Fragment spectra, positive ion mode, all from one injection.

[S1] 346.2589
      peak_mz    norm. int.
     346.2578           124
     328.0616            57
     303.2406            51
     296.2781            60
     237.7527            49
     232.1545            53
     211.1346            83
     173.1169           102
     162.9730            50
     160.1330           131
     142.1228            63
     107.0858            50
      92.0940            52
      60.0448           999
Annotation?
Best ion formula, uncertain: C18H36NO5+. This scan alone may not settle the call. RT = 3.8 min.
Assigned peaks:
  m/z 60.0448 C2H6NO+
  m/z 107.0858 C8H11+
  m/z 142.1228 C8H16NO+
  m/z 160.1330 C8H18NO2+
  m/z 173.1169 C9H17O3+
  m/z 232.1545 C11H22NO4+
  m/z 346.2578 C18H36NO5+ (precursor)

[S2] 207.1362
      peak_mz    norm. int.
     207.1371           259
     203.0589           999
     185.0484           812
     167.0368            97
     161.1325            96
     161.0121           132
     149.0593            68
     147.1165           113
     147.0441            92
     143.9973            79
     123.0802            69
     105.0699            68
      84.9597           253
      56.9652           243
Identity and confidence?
Small ions: 161.1325 C12H17+, 147.1165 C11H15+, 123.0802 C8H11O+, 105.0699 C8H9+. No formula scored well. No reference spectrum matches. RT = 4.1 min

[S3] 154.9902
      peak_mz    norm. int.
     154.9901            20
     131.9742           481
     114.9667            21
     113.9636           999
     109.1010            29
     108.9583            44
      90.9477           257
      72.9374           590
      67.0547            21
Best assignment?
Likely inorganic or metal-containing ion. RT = 3.8 min

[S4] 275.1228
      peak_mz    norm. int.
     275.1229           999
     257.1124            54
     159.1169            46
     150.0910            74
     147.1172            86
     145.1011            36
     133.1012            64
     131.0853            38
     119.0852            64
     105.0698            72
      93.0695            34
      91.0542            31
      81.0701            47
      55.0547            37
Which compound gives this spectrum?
Precursor loses H2O to 257.1124. Tentative formulas, best first: C11H19N2O6+, score 0.82. The first would be C11H18N2O6 as [M+H]+. Assuming C11H19N2O6+: peaks explained: 257.1124 C11H17N2O5+, 150.0910 C9H12NO+, 133.1012 C10H13+, 131.0853 C10H11+, 119.0852 C9H11+, 105.0698 C8H9+, 93.0695 C7H9+, 91.0542 C7H7+, 81.0701 C6H9+, 55.0547 C4H7+. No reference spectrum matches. RT = 4.5 min

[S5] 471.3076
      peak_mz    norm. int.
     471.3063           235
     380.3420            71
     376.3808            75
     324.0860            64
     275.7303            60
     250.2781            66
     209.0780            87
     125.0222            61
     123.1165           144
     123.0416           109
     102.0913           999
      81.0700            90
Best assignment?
Best ion formula, uncertain: C24H43N2O7+. This scan alone may not settle the call. RT = 4.4 min.
Assigned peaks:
  m/z 81.0700 C6H9+
  m/z 102.0913 C5H12NO+
  m/z 123.1165 C9H15+
  m/z 471.3063 C24H43N2O7+ (precursor)

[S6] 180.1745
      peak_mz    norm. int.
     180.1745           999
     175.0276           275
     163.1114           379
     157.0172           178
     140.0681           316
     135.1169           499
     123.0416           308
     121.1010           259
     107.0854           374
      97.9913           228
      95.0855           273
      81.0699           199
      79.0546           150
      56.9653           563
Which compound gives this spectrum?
The ion is C12H22N+. Possibly formed in the source. RT = 4.3 min

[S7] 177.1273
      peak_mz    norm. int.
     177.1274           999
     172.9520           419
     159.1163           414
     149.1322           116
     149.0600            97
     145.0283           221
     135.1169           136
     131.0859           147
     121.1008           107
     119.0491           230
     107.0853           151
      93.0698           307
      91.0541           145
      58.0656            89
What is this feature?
C12H17O+; most likely C12H18O2 as [M+H-H2O]+. No structure assigned. This scan alone may not settle the call. RT = 4.4 min.
Assigned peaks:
  m/z 91.0541 C7H7+
  m/z 93.0698 C7H9+
  m/z 107.0853 C8H11+
  m/z 119.0491 C8H7O+
  m/z 121.1008 C9H13+
  m/z 131.0859 C10H11+
  m/z 135.1169 C10H15+
  m/z 149.1322 C11H17+
  m/z 159.1163 C12H15+
  m/z 177.1274 C12H17O+ (precursor)

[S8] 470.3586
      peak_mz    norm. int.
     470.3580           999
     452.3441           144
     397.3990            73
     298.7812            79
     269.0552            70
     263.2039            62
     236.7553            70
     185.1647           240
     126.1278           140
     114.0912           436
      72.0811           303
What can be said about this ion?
Tentative formulas, best first: C25H48N3O5+, score 0.81. The first would be C25H47N3O5 as [M+H]+. Assuming C25H48N3O5+: assigned ions: 185.1647 C10H21N2O+, 126.1278 C8H16N+, 114.0912 C6H12NO+, 72.0811 C4H10N+. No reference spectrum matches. RT = 3.8 min

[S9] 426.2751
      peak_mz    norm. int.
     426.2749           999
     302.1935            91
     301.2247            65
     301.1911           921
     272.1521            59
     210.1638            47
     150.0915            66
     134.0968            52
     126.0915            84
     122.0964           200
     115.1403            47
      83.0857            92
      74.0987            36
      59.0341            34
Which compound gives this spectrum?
Best ion formula, uncertain: C25H36N3O3+. RT = 4.2 min.
Assigned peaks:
  m/z 83.0857 C6H11+
  m/z 122.0964 C8H12N+
  m/z 126.0915 C7H12NO+
  m/z 134.0968 C9H12N+
  m/z 150.0915 C9H12NO+
  m/z 301.1911 C18H25N2O2+
  m/z 426.2749 C25H36N3O3+ (precursor)

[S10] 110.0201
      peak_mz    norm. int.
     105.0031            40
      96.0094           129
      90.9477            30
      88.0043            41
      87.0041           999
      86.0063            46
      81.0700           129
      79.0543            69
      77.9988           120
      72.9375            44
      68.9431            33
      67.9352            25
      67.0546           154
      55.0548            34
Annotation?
No formula scored well. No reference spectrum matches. RT = 4.0 min

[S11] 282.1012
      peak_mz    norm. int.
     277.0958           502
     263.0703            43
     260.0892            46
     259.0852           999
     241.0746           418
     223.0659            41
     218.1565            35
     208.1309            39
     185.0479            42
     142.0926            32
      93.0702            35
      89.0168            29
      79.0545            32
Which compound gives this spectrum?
Likely metal adduct ion. RT = 3.7 min

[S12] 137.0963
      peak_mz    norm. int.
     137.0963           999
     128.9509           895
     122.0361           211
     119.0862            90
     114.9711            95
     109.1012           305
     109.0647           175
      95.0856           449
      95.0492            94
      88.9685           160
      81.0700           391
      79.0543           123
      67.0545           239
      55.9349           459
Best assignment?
The ion is C9H13O+. RT = 4.0 min.
Assigned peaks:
  m/z 67.0545 C5H7+
  m/z 79.0543 C6H7+
  m/z 81.0700 C6H9+
  m/z 95.0492 C6H7O+
  m/z 95.0856 C7H11+
  m/z 109.0647 C7H9O+
  m/z 109.1012 C8H13+
  m/z 119.0862 C9H11+
  m/z 137.0963 C9H13O+ (precursor)

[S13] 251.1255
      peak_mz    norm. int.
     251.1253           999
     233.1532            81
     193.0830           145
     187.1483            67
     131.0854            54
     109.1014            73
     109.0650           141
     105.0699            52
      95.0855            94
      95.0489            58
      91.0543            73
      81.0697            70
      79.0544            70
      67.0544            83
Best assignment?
C12H20NaO4+; most likely C12H20O4 as [M+Na]+. No structure assigned. This scan alone may not settle the call. RT = 3.7 min.
Assigned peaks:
  m/z 67.0544 C5H7+
  m/z 79.0544 C6H7+
  m/z 81.0697 C6H9+
  m/z 91.0543 C7H7+
  m/z 95.0489 C6H7O+
  m/z 95.0855 C7H11+
  m/z 105.0699 C8H9+
  m/z 109.0650 C7H9O+
  m/z 109.1014 C8H13+
  m/z 131.0854 C10H11+
  m/z 193.0830 C9H14NaO3+
  m/z 251.1253 C12H20NaO4+ (precursor)

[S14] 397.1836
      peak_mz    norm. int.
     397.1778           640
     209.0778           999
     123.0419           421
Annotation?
Best ion formula, uncertain: C18H30NaO8+. This scan alone may not settle the call. RT = 4.0 min.
Chance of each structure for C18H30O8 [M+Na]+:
  16% tetraethyl hexane-1,1,6,6-tetracarboxylate, CCOC(=O)C(CCCCC(C(=O)OCC)C(=O)OCC)C(=O)OCC
  84% something else
Assigned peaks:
  m/z 123.0419 C5H8NaO2+
  m/z 209.0778 C9H14NaO4+

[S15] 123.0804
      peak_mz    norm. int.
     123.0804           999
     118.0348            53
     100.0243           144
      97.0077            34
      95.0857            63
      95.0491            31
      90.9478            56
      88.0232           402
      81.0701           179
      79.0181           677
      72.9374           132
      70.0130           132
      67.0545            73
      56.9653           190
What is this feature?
C8H11O+; most likely C8H10O as [M+H]+. No structure assigned. RT = 4.2 min

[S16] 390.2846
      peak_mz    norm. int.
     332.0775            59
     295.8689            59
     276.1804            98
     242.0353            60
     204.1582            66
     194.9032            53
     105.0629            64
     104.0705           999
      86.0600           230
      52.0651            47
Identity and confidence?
Best ion formula, uncertain: C20H40NO6+. This scan alone may not settle the call. RT = 3.8 min.
Chance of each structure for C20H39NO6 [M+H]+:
  11% sphingofungin B, CCCCCCC(O)CCCCCCC=CC(O)C(O)C(O)C(N)C(=O)O
  89% something else
Assigned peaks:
  m/z 86.0600 C4H8NO+
  m/z 104.0705 C4H10NO2+
  m/z 276.1804 C13H26NO5+

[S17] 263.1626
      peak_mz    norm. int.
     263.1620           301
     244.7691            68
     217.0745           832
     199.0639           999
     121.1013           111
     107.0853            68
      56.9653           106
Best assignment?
Small ions: 121.1013 C9H13+, 107.0853 C8H11+. No formula scored well. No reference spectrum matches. RT = 4.5 min

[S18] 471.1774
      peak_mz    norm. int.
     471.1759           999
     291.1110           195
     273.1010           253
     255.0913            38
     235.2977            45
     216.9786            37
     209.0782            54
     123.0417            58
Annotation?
The ion is C27H28NaO6+. Another ion of the same compound would help confirm this. RT = 4.1 min

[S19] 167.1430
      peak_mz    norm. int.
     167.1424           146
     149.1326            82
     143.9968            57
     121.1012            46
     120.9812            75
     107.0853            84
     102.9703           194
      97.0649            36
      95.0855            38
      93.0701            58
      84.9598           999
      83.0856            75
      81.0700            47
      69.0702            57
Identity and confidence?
The ion is C11H19O+. Some main peaks are unassigned, so the spectrum may be mixed. RT = 4.2 min

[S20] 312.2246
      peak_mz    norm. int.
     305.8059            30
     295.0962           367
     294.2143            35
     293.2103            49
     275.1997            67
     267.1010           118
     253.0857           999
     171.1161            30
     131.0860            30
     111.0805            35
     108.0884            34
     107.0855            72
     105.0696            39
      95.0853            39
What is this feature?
Best ion formula, uncertain: C18H31O4+. What was isolated is the M+1 isotope of that ion. RT = 4.4 min

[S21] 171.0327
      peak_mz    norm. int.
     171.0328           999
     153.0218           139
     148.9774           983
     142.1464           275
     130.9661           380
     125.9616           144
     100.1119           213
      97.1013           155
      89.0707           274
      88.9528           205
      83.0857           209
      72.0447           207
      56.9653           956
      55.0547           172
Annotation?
Precursor loses H2O to 153.0218. Small ions: 55.0547 C4H7+. No formula scored well. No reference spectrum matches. RT = 3.7 min

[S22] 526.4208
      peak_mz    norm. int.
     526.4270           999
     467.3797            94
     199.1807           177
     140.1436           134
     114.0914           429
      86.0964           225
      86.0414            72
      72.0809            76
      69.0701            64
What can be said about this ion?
Tentative formulas, best first: C29H56N3O5+, score 0.70. The first would be C29H55N3O5 as [M+H]+. Assuming C29H56N3O5+: fragment formulas: 199.1807 C11H23N2O+, 140.1436 C9H18N+, 114.0914 C6H12NO+, 86.0964 C5H12N+, 72.0809 C4H10N+, 69.0701 C5H9+. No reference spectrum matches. RT = 4.3 min

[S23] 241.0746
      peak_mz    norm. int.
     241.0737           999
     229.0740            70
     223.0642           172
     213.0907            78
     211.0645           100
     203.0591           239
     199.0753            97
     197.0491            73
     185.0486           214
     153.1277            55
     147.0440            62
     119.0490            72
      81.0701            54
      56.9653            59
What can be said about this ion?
Precursor loses H2O to 223.0642, CH2O to 211.0645. Small ions: 81.0701 C6H9+. No formula scored well. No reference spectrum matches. RT = 3.7 min

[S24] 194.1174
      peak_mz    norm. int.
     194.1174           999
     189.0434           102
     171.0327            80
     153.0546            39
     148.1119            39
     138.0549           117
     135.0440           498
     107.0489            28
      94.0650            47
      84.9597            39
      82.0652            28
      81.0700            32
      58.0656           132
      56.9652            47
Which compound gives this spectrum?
C11H16NO2+; most likely C11H15NO2 as [M+H]+. No structure assigned. RT = 3.7 min.
Assigned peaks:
  m/z 58.0656 C3H8N+
  m/z 81.0700 C6H9+
  m/z 82.0652 C5H8N+
  m/z 94.0650 C6H8N+
  m/z 107.0489 C7H7O+
  m/z 135.0440 C8H7O2+
  m/z 138.0549 C7H8NO2+
  m/z 148.1119 C10H14N+
  m/z 194.1174 C11H16NO2+ (precursor)

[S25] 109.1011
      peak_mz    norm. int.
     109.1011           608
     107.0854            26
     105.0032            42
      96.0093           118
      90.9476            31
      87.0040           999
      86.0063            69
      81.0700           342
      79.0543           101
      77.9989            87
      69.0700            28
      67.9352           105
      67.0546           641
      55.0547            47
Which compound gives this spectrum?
The ion is C8H13+. RT = 4.4 min

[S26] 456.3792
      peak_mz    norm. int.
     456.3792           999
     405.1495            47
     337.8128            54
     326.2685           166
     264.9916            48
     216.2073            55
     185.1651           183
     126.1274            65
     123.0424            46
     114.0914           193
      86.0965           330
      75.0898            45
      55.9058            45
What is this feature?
C25H50N3O4+; most likely C25H49N3O4 as [M+H]+. No structure assigned. This scan alone may not settle the call. RT = 4.2 min.
Assigned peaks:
  m/z 86.0965 C5H12N+
  m/z 114.0914 C6H12NO+
  m/z 123.0424 C5H5N3O+•
  m/z 126.1274 C8H16N+
  m/z 185.1651 C10H21N2O+
  m/z 216.2073 C11H26N3O+
  m/z 326.2685 C19H36NO3+
  m/z 456.3792 C25H50N3O4+ (precursor)

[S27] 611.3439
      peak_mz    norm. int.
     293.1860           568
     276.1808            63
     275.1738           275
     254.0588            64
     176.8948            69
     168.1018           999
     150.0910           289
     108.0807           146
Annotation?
Best ion formula, uncertain: C33H47N4O7+. This scan alone may not settle the call. RT = 4.5 min.
Assigned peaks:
  m/z 108.0807 C7H10N+
  m/z 150.0910 C9H12NO+
  m/z 168.1018 C9H14NO2+
  m/z 276.1808 C13H26NO5+
  m/z 293.1860 C16H25N2O3+

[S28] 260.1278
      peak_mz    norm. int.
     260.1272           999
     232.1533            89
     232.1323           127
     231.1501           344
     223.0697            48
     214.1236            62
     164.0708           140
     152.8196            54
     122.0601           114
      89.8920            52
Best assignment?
Best ion formula, uncertain: C15H18NO3+. RT = 3.9 min

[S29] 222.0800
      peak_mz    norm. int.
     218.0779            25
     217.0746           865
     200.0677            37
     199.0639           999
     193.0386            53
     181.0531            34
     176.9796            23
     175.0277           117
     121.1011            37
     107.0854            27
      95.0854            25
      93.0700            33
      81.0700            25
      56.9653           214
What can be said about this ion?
Probably not a sample metabolite as such: calcium adduct ion, CaC10H16NO2+. RT = 4.5 min

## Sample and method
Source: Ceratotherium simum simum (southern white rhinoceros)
Instrument: Q Exactive
Latitude and longitude as deposited: 32.88 N, 117.23 W
Extract: methanol-water (1:1)
Material: feces
Setting: zoo
Sex: female
Method: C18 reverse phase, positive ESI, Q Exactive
Health: healthy
Project: SD Zoo - Rhino fecal samples 2019
Repository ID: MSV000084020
